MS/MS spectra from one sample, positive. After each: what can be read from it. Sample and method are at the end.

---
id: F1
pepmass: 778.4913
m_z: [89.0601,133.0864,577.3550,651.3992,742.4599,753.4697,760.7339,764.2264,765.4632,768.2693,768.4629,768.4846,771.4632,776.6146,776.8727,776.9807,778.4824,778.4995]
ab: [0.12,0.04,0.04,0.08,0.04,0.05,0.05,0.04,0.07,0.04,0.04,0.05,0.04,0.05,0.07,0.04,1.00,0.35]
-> Likely multiply charged ion. Another ion of the same compound would help confirm this. The spectrum may be mixed. Retention 9.7 min. Collision energy 15.

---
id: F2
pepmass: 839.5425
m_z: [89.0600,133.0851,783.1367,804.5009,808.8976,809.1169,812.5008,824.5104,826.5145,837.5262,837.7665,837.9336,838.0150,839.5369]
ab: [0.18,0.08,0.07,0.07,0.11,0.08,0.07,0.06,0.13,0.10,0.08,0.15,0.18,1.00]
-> Likely multiply charged ion. Another ion of the same compound would help confirm this. The spectrum may be mixed. Retention 9.7 min. Collision energy 15.

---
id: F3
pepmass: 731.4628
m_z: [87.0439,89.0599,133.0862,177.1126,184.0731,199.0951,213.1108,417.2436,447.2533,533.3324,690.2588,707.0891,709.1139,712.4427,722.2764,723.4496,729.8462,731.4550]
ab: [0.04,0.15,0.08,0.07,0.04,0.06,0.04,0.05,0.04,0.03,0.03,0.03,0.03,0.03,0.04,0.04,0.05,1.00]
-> Unknown. The spectrum may be mixed. Retention 9.6 min. Collision energy 15.

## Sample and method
MS platform: Waters SYNAPT G2-S
